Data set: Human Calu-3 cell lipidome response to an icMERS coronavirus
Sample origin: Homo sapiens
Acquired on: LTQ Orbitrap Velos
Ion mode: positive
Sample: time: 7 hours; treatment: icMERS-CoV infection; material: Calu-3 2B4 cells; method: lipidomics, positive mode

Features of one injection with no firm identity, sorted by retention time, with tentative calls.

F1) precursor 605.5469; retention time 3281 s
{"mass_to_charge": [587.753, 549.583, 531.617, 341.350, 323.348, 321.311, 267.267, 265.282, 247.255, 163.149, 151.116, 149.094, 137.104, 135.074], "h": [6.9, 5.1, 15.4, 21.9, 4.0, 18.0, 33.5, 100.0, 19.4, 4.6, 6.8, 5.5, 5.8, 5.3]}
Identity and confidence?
The ion is C39H73O4+. A better scan would help confirm this.

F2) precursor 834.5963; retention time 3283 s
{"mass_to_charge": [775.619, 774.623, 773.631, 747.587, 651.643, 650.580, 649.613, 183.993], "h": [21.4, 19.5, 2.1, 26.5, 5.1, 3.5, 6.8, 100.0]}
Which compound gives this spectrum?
Ion formula probably C48H85NO8P+. A better scan would help confirm this.

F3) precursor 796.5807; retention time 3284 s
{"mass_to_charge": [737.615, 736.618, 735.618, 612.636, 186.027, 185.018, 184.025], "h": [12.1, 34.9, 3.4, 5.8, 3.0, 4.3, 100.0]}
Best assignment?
Ion formula probably C45H83NO8P+. A better scan would help confirm this.

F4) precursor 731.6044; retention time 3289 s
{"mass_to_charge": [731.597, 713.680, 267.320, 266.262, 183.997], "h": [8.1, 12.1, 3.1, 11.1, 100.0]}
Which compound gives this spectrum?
Ion formula probably C41H84N2O6P+. A better scan would help confirm this. Much of the strong signal is not assigned to this ion.

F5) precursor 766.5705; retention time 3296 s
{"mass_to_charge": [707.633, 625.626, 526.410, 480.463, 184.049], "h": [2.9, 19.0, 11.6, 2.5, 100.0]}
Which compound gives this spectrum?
Tentatively the lipid PC 36:3 (C44H82NO8P, [M+H-H2O]+). A better scan would help confirm this. (p = 0.67)

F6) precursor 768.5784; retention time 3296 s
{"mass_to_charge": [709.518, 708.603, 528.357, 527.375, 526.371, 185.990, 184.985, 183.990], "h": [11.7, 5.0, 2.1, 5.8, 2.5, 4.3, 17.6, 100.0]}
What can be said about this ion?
Ion formula probably C44H81NO7P+. The selected precursor is its M+2 isotope peak.

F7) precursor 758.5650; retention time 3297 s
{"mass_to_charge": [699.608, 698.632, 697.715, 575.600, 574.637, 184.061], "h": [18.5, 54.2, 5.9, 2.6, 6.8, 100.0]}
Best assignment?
Likely the lipid PC 34:2 (C42H80NO8P, [M+H]+). (p = 0.72).
Assigned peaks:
- 184.061 C8H10NO4+

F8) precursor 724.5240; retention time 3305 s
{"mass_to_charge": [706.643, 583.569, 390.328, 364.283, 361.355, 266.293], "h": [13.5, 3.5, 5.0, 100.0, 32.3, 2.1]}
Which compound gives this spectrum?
Ion formula probably C41H75NO7P+. Class: Glycerophospholipids. A better scan would help confirm this. (p = 0.71).
Assigned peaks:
- 364.283 C22H38NO3+

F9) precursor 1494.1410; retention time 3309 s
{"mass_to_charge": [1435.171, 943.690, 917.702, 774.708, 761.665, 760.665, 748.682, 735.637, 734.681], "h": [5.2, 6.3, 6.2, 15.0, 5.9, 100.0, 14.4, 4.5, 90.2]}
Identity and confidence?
Ion formula probably C80H164N2NaO16P2+. This ion alone may not settle the call. Much of the strong signal is not assigned to this ion.

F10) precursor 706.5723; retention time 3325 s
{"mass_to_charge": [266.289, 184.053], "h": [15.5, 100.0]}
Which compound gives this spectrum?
Ion formula probably C39H81NO7P+. A better scan would help confirm this.

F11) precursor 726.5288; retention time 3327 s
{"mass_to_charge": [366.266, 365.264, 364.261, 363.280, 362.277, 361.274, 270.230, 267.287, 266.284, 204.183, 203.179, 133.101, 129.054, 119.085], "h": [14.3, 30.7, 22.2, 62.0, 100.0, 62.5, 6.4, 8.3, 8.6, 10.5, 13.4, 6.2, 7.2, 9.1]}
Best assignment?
By mass alone: 133.101 C10H13+, 129.054 C6H9O3+, 119.085 C9H11+. No confident formula. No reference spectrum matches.

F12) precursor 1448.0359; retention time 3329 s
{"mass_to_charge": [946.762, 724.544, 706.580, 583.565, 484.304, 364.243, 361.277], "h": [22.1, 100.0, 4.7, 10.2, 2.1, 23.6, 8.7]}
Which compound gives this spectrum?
Ion formula probably C82H149N2O14P2+. This ion alone may not settle the call. Much of the strong signal is not assigned to this ion.

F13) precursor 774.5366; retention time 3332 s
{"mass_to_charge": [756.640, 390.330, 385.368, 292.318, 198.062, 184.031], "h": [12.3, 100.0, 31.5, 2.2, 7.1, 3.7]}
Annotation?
Ion formula probably C45H77NO7P+. A better scan would help confirm this. (p = 0.71).
Assigned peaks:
- 385.368 C24H49O3+

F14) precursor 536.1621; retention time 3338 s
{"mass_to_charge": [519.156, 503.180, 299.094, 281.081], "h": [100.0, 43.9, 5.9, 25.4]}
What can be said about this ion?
Likely siloxane background ion. A better scan would help confirm this. (p = 0.93)

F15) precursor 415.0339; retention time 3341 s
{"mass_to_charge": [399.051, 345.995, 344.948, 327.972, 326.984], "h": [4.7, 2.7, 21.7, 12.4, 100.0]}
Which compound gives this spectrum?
Likely inorganic or metal-containing ion. (p = 0.80)

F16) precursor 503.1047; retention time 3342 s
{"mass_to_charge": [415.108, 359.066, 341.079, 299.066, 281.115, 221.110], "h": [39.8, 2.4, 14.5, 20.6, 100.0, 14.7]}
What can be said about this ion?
Likely siloxane background ion. A better scan would help confirm this. (p = 0.93)

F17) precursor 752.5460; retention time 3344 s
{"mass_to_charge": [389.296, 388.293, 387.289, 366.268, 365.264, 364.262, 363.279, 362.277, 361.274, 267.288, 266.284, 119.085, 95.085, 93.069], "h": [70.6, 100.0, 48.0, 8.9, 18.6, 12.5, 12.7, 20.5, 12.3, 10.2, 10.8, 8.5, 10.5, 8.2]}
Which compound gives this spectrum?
By mass alone: 119.085 C9H11+, 95.085 C7H11+, 93.069 C7H9+. No confident formula. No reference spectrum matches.

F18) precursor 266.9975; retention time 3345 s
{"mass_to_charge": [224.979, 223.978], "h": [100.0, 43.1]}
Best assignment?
Likely inorganic or metal-containing ion. A better scan would help confirm this. (p = 0.78)

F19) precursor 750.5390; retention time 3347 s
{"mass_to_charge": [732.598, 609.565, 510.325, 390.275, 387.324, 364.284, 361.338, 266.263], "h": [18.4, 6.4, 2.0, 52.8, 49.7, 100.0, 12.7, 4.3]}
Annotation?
Ion formula probably C43H77NO7P+. Class: Glycerophospholipids. (p = 0.81).
Assigned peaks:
- 364.284 C22H38NO3+
- 387.324 C26H43O2+
- 390.275 C20H41NO4P+

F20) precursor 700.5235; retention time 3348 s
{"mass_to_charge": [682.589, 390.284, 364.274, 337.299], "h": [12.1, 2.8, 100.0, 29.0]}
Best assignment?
The ion is C39H75NO7P+. Class: Glycerophospholipids. A better scan would help confirm this. (p = 0.97)

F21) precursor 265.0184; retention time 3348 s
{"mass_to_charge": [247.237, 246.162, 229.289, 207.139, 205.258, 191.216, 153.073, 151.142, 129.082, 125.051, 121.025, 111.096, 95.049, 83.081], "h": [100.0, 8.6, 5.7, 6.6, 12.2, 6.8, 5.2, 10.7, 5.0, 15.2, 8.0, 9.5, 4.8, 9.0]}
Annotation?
Likely inorganic or metal-containing ion. A better scan would help confirm this. (p = 0.78)

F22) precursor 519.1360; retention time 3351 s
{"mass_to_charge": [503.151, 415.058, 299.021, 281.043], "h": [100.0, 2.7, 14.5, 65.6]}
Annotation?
Likely siloxane background ion. A better scan would help confirm this. (p = 0.93)

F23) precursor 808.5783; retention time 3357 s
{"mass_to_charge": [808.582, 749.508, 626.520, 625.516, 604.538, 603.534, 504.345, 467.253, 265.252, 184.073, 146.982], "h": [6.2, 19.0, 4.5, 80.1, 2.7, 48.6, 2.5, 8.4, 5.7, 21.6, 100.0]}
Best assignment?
Tentatively the lipid PC 36:2 (C44H84NO8P, [M+Na]+). A better scan would help confirm this. (p = 0.65).
Assigned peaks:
- 146.982 C2H5NaO4P+
- 265.252 C18H33O+
- 467.253 C23H41NaO6P+
- 749.508 C41H75NaO8P+ (C3H9N lost)
- 808.582 C44H84NNaO8P+ (precursor)

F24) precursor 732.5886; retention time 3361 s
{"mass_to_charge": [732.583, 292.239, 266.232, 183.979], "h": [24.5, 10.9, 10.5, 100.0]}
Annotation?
Ion formula probably C41H83NO7P+. A better scan would help confirm this.

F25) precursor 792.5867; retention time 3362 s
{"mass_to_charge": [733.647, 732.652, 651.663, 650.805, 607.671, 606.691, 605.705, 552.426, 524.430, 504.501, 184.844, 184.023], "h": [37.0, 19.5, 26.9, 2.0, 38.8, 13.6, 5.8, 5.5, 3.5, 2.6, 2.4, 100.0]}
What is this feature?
Ion formula probably C46H83NO7P+. A better scan would help confirm this. Much of the strong signal is not assigned to this ion.

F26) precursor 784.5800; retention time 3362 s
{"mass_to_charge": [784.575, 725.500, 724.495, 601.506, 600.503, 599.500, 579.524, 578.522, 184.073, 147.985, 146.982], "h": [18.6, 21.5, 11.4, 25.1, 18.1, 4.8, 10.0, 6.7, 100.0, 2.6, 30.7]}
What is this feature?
Likely the lipid PC 36:3 (C44H82NO8P, [M+H]+). A better scan would help confirm this. (p = 0.86).
Assigned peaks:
- 184.073 C5H15NO4P+
- 599.500 C39H67O4+
- 601.506 C38H67NO4+•
- 784.575 C44H83NO8P+ (precursor)

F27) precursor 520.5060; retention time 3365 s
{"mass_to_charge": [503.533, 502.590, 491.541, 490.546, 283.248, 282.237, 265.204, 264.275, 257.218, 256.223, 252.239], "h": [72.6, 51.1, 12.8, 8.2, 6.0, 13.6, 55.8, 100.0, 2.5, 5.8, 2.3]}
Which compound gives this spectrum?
Ion formula probably C34H66NO2+. Much of the strong signal is not assigned to this ion.

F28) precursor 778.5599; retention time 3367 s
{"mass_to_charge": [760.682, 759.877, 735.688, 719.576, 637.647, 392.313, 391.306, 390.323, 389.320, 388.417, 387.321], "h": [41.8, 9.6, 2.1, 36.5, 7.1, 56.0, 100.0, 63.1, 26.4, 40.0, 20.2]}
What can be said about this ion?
Ion formula probably C45H79NO7P+. The selected precursor is its M+2 isotope peak.

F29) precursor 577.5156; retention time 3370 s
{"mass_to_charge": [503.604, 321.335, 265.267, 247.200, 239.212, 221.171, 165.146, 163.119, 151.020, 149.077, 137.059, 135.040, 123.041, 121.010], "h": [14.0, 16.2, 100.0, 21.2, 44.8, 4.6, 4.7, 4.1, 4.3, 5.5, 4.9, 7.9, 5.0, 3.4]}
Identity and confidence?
The ion is C37H69O4+. A better scan would help confirm this.
